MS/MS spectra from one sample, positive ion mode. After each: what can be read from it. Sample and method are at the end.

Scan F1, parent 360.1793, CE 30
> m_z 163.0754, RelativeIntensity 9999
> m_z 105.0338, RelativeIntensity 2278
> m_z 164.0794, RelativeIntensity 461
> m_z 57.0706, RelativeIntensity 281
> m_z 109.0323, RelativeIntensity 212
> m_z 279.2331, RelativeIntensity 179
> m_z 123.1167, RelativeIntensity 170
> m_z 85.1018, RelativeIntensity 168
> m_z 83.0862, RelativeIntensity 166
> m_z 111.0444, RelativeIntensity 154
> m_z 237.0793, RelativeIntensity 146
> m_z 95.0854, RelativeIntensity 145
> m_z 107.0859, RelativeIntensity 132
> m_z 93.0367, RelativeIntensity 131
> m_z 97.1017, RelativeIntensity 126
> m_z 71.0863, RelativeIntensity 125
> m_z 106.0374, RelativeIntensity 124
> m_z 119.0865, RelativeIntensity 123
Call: [M+NH4]+ of C20H22O5; best candidate, uncertain: Di(propylene glycol) dibenzoate, CC(COCC(C)OC(=O)c1ccccc1)OC(=O)c1ccccc1. Likely class: Benzene and substituted derivatives. tR 923 s.
Peaks:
163.0754 = C10H11O2+
105.0338 = C7H5O+
Structure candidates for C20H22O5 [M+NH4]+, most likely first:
Di(propylene glycol) dibenzoate, CC(COCC(C)OC(=O)c1ccccc1)OC(=O)c1ccccc1: 0.62
2-(2-benzoyloxypropoxy)propyl benzoate, CC(COC(=O)c1ccccc1)OCC(C)OC(=O)c1ccccc1: 0.14
2-(1-benzoyloxypropan-2-yloxy)propyl benzoate, CC(COC(=O)c1ccccc1)OC(C)COC(=O)c1ccccc1: 0.06
3-(3-benzoyloxypropoxy)propyl benzoate, O=C(OCCCOCCCOC(=O)c1ccccc1)c1ccccc1: 0.04
other: 0.14

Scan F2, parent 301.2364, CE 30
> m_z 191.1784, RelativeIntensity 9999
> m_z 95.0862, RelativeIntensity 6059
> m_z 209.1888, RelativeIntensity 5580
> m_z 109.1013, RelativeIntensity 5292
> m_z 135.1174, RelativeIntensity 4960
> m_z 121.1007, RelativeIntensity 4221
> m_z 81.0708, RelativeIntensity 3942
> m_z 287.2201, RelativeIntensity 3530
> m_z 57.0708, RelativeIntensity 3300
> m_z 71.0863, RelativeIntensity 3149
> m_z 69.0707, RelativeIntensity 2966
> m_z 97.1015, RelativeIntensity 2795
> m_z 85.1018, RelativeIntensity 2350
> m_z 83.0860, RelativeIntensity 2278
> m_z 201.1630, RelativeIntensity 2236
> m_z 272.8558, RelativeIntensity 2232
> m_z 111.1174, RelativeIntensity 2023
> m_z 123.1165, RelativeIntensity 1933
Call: Likely formula C17H32O4 ([M+H]+, ion C17H33O4+). Likely class: Fatty Acyls. tR 928 s.
Peaks:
135.1174 = C10H15+
123.1165 = C9H15+
121.1007 = C9H13+
111.1174 = C8H15+
109.1013 = C8H13+
97.1015 = C7H13+
95.0862 = C7H11+
85.1018 = C6H13+
83.0860 = C6H11+
81.0708 = C6H9+
71.0863 = C5H11+
69.0707 = C5H9+
57.0708 = C4H9+
Structure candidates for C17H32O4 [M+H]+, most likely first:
Dimethyl Pentadecanedioate, COC(=O)CCCCCCCCCCCCCC(=O)OC: 0.15
other: 0.85

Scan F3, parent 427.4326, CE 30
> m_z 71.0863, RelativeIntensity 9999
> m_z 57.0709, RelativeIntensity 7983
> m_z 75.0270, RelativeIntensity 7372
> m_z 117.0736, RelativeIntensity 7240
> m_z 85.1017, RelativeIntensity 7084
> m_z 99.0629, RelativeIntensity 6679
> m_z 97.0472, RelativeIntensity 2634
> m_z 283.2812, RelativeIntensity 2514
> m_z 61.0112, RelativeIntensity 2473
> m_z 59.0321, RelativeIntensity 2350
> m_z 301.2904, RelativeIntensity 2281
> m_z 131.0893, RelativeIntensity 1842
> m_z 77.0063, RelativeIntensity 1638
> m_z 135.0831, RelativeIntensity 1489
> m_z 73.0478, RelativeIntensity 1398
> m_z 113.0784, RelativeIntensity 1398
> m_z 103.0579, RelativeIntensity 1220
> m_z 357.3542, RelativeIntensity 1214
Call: By mass alone: 85.1017 C6H13+, 71.0863 C5H11+. tR 920 s.

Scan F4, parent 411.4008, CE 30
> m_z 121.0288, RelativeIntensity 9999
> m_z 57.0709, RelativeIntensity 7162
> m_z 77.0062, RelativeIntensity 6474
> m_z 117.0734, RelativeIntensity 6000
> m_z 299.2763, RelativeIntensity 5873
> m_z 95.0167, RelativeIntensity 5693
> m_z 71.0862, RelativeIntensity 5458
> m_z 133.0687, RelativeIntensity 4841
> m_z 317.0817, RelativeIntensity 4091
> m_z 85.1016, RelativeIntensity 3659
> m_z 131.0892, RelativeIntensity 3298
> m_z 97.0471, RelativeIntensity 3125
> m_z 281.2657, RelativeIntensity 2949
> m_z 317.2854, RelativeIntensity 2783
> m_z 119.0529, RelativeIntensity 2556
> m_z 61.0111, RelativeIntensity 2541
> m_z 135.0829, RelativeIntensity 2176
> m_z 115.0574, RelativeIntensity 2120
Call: By mass alone: 85.1016 C6H13+, 71.0862 C5H11+. tR 922 s.

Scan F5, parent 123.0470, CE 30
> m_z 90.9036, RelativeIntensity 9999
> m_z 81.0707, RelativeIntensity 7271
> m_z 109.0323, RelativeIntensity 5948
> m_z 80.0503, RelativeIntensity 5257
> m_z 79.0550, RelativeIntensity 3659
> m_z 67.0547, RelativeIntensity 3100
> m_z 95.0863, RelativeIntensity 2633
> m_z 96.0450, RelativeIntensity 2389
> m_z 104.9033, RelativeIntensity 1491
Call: Not annotated. tR 921 s.

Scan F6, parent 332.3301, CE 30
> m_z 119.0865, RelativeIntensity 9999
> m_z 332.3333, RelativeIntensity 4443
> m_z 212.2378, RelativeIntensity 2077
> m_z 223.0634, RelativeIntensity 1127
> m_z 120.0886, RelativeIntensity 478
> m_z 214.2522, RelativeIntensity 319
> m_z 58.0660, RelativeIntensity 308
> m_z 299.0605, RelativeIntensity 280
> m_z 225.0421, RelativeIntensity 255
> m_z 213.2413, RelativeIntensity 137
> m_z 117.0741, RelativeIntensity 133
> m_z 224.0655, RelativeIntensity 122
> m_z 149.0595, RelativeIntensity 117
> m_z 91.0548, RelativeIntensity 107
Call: Likely dodecyl-[(4-ethylphenyl)methyl]-dimethylazanium, CCCCCCCCCCCC[N+](C)(C)Cc1ccc(CC)cc1 or a close isomer (C23H42N, [M]+). Likely class: Benzene and substituted derivatives. tR 921 s.
Peaks:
332.3333 = C23H42N+ (precursor)
212.2378 = C14H30N+
119.0865 = C9H11+
Structure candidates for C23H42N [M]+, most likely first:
dodecyl-[(4-ethylphenyl)methyl]-dimethylazanium, CCCCCCCCCCCC[N+](C)(C)Cc1ccc(CC)cc1: 0.72
other: 0.28

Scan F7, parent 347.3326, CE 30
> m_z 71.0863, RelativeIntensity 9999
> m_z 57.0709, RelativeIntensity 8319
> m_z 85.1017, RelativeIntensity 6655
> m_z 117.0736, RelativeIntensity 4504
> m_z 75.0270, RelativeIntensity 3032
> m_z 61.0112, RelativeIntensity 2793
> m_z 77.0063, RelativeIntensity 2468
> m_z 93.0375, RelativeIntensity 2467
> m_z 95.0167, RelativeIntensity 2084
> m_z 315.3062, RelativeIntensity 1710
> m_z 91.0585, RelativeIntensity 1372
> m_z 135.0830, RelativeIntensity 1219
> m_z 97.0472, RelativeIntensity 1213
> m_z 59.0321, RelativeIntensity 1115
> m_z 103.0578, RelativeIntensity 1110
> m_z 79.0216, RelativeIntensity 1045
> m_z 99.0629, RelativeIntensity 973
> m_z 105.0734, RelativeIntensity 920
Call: By mass alone: 85.1017 C6H13+, 71.0863 C5H11+. tR 926 s.

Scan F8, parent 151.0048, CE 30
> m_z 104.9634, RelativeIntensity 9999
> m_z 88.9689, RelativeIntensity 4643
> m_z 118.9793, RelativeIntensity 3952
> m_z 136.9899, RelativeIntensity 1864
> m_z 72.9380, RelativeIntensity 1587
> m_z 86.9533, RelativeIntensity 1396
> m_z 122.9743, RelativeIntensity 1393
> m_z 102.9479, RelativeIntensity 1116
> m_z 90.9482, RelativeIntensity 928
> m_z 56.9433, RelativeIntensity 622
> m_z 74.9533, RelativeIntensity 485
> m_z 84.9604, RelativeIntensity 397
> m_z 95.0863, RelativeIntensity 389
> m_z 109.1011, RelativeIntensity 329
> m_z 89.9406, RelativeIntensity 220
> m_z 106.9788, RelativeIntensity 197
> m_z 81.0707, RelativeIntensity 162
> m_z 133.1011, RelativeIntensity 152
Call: Likely inorganic or metal-containing ion. tR 921 s.

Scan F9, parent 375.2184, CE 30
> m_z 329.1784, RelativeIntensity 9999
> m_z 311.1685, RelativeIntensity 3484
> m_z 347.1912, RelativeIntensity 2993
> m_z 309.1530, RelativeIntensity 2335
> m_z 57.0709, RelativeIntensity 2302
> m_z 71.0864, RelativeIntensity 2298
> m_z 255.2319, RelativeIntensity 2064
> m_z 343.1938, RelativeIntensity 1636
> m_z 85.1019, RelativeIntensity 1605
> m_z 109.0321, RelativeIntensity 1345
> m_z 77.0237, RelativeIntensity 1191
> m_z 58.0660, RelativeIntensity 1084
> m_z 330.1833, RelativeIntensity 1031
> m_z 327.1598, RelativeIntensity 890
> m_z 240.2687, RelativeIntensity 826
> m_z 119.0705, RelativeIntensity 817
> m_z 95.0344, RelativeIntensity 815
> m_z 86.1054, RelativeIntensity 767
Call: Mass differences fit CH4O to 343.1938, C2H6O to 329.1784. By mass alone: 119.0705 C5H11O3+, 85.1019 C6H13+, 77.0237 C2H5O3+. tR 925 s.

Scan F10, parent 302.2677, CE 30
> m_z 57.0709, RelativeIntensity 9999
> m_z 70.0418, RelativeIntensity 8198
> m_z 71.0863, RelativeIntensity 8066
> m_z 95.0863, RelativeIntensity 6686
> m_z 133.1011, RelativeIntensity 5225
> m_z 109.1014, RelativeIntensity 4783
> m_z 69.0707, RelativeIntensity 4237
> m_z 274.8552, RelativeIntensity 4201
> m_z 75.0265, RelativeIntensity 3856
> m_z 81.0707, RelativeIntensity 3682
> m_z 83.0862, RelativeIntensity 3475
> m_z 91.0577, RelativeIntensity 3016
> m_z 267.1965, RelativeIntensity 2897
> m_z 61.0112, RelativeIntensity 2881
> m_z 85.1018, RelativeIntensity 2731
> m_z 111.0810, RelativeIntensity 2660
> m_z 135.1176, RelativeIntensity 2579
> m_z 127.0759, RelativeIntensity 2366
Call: Composition C17H36NO3+; not identified further. A better scan would help confirm this. tR 925 s.
Peaks:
135.1176 = C10H15+
133.1011 = C10H13+
127.0759 = C7H11O2+
111.0810 = C7H11O+
109.1014 = C8H13+
95.0863 = C7H11+
85.1018 = C6H13+
83.0862 = C6H11+
81.0707 = C6H9+
71.0863 = C5H11+
69.0707 = C5H9+
57.0709 = C4H9+

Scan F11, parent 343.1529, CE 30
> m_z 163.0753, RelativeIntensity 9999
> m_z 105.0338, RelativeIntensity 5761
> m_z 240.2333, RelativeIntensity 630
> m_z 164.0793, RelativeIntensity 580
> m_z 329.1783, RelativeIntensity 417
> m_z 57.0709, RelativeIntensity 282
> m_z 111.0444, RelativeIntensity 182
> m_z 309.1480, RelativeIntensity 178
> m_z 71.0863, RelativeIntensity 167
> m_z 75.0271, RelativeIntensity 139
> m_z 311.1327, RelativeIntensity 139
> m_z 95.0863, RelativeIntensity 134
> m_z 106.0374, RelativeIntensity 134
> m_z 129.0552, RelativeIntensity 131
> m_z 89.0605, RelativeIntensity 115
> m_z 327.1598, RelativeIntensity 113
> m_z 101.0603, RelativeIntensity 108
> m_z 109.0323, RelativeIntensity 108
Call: [M+H]+ of C20H22O5; best candidate, uncertain: Di(propylene glycol) dibenzoate, CC(COCC(C)OC(=O)c1ccccc1)OC(=O)c1ccccc1. tR 923 s.
Peaks:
163.0753 = C10H11O2+
105.0338 = C7H5O+
Structure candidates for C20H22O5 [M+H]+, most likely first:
Di(propylene glycol) dibenzoate, CC(COCC(C)OC(=O)c1ccccc1)OC(=O)c1ccccc1: 0.60
2-(2-benzoyloxypropoxy)propyl benzoate, CC(COC(=O)c1ccccc1)OCC(C)OC(=O)c1ccccc1: 0.11
3-(3-benzoyloxypropoxy)propyl benzoate, O=C(OCCCOCCCOC(=O)c1ccccc1)c1ccccc1: 0.10
2-(1-benzoyloxypropan-2-yloxy)propyl benzoate, CC(COC(=O)c1ccccc1)OC(C)COC(=O)c1ccccc1: 0.09
other: 0.10

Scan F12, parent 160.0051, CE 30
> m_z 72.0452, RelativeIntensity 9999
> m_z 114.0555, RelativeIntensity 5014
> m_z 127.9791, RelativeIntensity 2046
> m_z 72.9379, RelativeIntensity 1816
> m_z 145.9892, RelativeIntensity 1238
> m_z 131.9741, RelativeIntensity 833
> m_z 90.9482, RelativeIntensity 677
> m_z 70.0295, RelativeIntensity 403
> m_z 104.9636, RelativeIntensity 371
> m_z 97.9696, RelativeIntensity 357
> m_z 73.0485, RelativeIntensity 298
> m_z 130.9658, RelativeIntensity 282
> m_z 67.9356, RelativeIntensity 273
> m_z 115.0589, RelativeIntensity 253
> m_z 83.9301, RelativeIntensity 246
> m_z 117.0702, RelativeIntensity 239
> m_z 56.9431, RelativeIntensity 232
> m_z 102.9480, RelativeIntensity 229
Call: Likely inorganic or metal-containing ion. tR 922 s.

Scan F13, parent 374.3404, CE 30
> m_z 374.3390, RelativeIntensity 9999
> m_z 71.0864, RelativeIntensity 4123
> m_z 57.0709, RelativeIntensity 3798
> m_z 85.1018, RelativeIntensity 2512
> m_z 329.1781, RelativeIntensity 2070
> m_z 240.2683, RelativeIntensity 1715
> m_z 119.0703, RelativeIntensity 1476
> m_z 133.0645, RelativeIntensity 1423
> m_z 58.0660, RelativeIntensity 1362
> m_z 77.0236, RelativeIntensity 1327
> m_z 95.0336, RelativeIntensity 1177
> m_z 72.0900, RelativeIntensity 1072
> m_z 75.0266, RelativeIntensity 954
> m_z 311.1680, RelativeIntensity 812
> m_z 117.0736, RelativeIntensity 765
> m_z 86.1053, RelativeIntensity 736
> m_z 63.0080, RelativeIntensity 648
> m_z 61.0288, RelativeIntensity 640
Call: By mass alone: 119.0703 C5H11O3+, 85.1018 C6H13+, 77.0236 C2H5O3+, 61.0288 C2H5O2+. tR 920 s.

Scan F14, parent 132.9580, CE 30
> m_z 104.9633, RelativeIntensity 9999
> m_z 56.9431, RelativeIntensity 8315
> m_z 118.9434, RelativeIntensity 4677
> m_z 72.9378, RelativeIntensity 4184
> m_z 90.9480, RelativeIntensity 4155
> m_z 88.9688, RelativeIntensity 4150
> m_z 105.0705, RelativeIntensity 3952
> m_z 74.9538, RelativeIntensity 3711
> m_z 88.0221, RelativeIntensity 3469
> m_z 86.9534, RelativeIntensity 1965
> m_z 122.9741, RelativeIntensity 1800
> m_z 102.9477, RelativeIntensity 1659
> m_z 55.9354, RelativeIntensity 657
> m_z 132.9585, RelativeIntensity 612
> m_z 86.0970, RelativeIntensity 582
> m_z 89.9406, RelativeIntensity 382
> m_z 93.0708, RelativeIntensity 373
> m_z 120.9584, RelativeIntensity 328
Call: Likely inorganic or metal-containing ion. tR 927 s.

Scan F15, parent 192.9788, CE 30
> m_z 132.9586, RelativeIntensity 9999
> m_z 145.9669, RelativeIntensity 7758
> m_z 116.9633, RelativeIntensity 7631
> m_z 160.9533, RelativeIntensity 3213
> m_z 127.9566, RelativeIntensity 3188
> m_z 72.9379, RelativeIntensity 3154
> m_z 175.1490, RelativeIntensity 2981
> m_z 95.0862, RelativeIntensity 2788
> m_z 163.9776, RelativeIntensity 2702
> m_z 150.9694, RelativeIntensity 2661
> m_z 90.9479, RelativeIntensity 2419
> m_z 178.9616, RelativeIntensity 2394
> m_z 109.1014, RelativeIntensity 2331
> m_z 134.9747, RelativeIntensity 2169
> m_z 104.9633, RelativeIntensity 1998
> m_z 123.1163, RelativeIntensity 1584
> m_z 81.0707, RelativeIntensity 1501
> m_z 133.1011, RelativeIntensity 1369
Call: Likely inorganic or metal-containing ion. tR 926 s.

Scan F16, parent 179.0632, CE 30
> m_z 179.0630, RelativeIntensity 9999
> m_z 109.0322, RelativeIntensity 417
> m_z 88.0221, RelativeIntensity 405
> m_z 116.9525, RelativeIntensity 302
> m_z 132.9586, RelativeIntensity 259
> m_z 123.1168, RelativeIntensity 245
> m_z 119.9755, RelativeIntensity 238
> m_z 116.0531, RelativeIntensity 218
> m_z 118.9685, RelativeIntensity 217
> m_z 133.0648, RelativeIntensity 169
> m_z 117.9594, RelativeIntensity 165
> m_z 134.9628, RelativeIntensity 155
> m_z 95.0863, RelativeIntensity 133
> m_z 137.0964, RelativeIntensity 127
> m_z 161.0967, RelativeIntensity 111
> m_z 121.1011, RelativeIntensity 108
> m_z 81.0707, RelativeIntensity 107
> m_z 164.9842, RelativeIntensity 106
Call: Not annotated. tR 923 s.

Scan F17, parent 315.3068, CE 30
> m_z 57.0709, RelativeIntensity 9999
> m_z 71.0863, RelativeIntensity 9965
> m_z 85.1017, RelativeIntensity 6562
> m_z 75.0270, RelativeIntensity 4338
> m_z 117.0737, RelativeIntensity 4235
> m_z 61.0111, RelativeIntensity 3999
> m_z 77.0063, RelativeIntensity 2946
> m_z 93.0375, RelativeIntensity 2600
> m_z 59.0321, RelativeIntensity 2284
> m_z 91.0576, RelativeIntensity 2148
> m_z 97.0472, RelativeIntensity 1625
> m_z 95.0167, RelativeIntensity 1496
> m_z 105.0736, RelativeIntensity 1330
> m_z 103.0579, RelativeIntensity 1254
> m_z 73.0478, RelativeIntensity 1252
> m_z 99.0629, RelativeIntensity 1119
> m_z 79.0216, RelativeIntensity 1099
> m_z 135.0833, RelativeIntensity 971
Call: By mass alone: 85.1017 C6H13+, 71.0863 C5H11+. tR 924 s.

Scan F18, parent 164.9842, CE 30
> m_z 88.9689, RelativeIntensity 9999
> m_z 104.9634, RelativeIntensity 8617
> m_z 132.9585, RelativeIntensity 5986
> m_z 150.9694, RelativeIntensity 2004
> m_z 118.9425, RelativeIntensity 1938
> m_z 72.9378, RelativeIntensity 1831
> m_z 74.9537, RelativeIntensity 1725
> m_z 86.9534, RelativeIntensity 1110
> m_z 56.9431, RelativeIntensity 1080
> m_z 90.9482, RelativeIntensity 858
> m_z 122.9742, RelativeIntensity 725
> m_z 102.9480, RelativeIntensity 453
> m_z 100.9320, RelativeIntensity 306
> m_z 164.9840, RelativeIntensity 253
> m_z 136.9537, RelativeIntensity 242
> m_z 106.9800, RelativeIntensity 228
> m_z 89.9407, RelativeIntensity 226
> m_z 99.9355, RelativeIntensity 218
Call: Likely inorganic or metal-containing ion. tR 925 s.

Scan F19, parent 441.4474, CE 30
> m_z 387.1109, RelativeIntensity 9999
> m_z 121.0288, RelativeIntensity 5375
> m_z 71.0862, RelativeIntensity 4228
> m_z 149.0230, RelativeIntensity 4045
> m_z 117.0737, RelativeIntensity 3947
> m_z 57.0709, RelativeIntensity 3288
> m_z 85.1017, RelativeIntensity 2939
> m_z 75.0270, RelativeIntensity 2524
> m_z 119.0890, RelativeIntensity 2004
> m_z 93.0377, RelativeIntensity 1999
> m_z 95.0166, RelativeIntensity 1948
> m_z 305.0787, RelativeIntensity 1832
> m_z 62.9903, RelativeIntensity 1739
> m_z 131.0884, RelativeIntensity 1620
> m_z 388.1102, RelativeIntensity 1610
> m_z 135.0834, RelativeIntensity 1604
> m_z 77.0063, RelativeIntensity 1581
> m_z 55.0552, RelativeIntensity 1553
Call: By mass alone: 85.1017 C6H13+, 71.0862 C5H11+. tR 927 s.

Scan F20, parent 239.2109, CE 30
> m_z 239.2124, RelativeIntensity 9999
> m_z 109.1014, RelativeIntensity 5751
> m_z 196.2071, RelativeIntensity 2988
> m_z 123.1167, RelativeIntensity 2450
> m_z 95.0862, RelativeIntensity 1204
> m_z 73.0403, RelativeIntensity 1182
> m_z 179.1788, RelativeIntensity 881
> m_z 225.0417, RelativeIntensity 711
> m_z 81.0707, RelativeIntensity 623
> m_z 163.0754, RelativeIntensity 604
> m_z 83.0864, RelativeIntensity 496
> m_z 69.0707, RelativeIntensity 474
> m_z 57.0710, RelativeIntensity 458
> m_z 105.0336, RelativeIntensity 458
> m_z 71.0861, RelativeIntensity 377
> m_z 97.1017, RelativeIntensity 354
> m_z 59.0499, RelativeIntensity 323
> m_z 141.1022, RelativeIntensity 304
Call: Mass differences fit HNCO to 196.2071. By mass alone: 109.1014 C8H13+, 97.1017 C7H13+, 95.0862 C7H11+, 73.0403 C2H5N2O+, 71.0861 C5H11+, 59.0499 C3H7O+. tR 920 s.

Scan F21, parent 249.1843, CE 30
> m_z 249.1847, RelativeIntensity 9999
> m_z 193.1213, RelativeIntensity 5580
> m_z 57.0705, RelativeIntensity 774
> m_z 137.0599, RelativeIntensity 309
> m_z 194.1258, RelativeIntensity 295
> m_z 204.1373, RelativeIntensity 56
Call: Composition C16H25O2+; not identified further. A better scan would help confirm this. tR 920 s.

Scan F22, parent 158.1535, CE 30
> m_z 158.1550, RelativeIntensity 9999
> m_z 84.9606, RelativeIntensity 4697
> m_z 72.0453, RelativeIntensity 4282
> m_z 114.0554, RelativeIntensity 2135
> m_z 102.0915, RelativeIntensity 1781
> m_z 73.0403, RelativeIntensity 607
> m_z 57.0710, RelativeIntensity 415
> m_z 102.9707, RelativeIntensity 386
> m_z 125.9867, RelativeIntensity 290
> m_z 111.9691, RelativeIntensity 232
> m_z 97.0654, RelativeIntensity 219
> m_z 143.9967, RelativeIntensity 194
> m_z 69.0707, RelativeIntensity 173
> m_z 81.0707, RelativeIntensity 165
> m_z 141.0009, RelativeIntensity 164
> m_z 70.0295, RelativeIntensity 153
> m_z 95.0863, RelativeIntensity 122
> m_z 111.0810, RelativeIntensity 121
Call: Likely formula C9H19NO ([M+H]+, ion C9H20NO+). tR 927 s.

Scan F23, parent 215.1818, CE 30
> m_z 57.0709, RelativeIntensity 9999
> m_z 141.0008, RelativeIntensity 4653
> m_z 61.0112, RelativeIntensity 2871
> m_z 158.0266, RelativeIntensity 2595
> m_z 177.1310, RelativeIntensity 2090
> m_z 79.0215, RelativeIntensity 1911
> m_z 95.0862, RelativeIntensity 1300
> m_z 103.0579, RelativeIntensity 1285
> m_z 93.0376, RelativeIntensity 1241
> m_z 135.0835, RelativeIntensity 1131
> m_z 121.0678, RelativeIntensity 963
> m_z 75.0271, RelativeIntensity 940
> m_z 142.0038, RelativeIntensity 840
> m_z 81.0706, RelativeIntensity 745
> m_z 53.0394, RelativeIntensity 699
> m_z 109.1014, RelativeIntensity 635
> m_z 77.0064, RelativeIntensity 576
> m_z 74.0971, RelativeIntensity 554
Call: By mass alone: 95.0862 C7H11+, 81.0706 C6H9+. tR 924 s.

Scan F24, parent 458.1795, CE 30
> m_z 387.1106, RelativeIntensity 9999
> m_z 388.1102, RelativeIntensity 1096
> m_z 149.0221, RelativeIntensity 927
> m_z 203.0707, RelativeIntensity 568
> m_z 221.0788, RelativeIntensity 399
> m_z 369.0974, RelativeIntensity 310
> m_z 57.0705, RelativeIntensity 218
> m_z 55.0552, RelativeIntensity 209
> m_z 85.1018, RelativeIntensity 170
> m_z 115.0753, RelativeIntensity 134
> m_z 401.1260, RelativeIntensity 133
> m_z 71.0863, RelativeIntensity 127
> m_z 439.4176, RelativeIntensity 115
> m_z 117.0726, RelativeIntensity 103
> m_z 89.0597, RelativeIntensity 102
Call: Likely formula C24H24O8 ([M+NH4]+, ion C24H28NO8+). tR 924 s.

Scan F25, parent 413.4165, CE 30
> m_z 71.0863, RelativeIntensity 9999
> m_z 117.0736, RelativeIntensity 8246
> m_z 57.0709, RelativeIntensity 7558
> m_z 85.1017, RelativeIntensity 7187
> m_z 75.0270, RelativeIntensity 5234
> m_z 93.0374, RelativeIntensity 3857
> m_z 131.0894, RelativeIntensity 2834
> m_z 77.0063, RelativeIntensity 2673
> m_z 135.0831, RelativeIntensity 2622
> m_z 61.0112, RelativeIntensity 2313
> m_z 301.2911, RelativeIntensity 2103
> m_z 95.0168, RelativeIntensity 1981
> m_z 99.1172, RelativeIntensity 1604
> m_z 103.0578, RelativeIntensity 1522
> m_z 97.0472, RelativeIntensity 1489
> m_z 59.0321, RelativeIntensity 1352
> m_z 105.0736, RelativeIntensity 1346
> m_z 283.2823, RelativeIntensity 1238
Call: By mass alone: 99.1172 C7H15+, 85.1017 C6H13+, 71.0863 C5H11+. tR 922 s.

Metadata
Source: Homo sapiens
Instrument: Agilent 6545 QTOF
Material: breast cancer cells
Strain: MDA-MB-231
Genotype: control (empty vector)
Extract: 80% methanol
Run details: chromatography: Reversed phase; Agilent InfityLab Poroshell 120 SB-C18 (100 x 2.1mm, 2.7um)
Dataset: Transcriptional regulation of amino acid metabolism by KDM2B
